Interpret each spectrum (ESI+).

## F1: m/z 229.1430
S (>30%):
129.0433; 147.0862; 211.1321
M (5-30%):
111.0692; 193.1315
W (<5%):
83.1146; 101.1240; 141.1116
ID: Ion formula probably C12H21O4+. A better scan would help confirm this. Estimated probability 0.66. Retention 7.1 min.
Peak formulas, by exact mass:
211.1321: C12H19O3+

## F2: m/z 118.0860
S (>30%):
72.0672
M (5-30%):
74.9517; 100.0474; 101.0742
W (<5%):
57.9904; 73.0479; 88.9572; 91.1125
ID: Ion formula probably C5H12NO2+. Some main peaks are unassigned, so the spectrum may be mixed. Retention 7.1 min.

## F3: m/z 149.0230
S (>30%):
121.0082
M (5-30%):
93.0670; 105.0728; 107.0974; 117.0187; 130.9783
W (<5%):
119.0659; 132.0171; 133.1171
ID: Ion formula probably C8H5O3+. A better scan would help confirm this. Some main peaks are unassigned, so the spectrum may be mixed. Retention 7.1 min.

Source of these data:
Organism or sample type: Homo sapiens
Mass spectrometer: LTQ Orbitrap Velos (Thermo Scientific)
Material: maternal plasma
Project: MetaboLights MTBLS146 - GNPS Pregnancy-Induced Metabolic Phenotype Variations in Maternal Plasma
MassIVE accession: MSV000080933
